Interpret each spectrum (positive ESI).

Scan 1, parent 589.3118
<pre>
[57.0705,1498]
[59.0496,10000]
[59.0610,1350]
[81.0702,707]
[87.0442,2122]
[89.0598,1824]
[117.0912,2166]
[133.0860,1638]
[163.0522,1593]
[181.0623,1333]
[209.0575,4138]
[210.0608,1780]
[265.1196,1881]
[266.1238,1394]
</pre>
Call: Low-mass fragments fit 89.0598 C4H9O2+, 87.0442 C4H7O2+, 81.0702 C6H9+, 59.0610 C2H7N2+, 59.0496 C3H7O+, 57.0705 C4H9+. Often a marker: 89.0598 (polyethylene glycol unit); isomers are possible. RT = 307 s

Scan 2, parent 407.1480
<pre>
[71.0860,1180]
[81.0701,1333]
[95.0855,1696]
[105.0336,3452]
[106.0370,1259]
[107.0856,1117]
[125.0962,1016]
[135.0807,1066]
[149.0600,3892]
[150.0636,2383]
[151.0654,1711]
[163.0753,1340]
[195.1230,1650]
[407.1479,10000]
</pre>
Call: Low-mass fragments fit 107.0856 C8H11+, 95.0855 C7H11+, 81.0701 C6H9+, 71.0860 C5H11+. RT = 238 s

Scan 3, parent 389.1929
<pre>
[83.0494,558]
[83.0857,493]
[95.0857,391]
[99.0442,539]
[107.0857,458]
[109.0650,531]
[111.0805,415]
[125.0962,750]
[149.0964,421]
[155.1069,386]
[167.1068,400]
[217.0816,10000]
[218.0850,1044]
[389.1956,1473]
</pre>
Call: Best ion formula, uncertain: C20H30NaO6+. Another ion of the same compound would help confirm this. RT = 163 s

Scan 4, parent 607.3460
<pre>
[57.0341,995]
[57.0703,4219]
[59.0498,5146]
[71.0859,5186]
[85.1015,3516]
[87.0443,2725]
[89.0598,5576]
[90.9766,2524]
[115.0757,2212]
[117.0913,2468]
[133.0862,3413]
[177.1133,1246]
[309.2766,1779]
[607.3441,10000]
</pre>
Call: Low-mass fragments fit 89.0598 C4H9O2+, 87.0443 C4H7O2+, 85.1015 C6H13+, 71.0859 C5H11+, 59.0498 C3H7O+, 57.0703 C4H9+, 57.0341 C3H5O+. Often a marker: 89.0598 (polyethylene glycol unit); isomers are possible. Ranked ion formulas (unconfirmed): C31H52NaO10+ 0.11. RT = 321 s

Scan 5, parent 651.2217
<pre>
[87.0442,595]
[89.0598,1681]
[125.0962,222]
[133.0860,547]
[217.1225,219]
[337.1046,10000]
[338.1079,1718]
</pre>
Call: Best ion formula, uncertain: C36H36NaO10+. RT = 238 s.
Annotated peaks: 87.0442 C4H7O2+; 337.1046 C18H18NaO5+

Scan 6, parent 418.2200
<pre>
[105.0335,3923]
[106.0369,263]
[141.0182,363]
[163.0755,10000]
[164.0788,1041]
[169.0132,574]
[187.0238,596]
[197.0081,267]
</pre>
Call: Ion C23H32NO6+, likely [M+NH4]+ of C23H28O6; structure open. Class: Benzene and substituted derivatives. RT = 267 s.
Candidates for C23H28O6 [M+NH4]+, with the chance of each: 2-[2-(2-benzoyloxypropoxy)propoxy]propyl benzoate, CC(COC(=O)c1ccccc1)OCC(C)OCC(C)OC(=O)c1ccccc1: 0.49; 3-[3-(3-benzoyloxypropoxy)propoxy]propyl benzoate, O=C(OCCCOCCCOCCCOC(=O)c1ccccc1)c1ccccc1: 0.06; CC(COC(=O)c1ccccc1)OCC(C)OC(C)COC(=O)c1ccccc1 (in silico): 0.03; something else: 0.42
Annotated peaks: 105.0335 C7H5O+; 163.0755 C10H11O2+; 169.0132 C7H5O5+; 187.0238 C7H7O6+

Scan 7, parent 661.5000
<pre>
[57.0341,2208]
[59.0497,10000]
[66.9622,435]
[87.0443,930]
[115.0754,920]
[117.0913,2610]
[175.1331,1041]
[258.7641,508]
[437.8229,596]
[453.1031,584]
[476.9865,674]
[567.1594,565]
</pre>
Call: Low-mass fragments fit 87.0443 C4H7O2+, 59.0497 C3H7O+, 57.0341 C3H5O+. Ranked ion formulas (unconfirmed): C35H69N2O9+ 0.21; C40H69O7+ 0.10. RT = 401 s

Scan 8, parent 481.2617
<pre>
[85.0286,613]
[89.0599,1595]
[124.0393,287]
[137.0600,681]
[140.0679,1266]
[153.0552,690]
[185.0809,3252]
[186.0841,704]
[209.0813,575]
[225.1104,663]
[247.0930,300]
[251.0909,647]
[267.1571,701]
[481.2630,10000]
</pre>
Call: [M+Na]+ of C20H42O11; best candidate, uncertain: decaethylene glycol, OCCOCCOCCOCCOCCOCCOCCOCCOCCOCCO. Another ion of the same compound would help confirm this. RT = 117 s.
Annotated peaks: 85.0286 C4H5O2+; 89.0599 C4H9O2+; 137.0600 C8H9O2+; 153.0552 C8H9O3+; 185.0809 C9H13O4+; 209.0813 C11H13O4+; 251.0909 C13H15O5+; 481.2630 C20H42NaO11+ (precursor)

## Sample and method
Source: Homo sapiens
Instrument: Q Exactive
Extract: ethanol-water (9:1)
Method: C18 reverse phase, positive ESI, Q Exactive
Material: arm skin swab
Time: day 14
Accession: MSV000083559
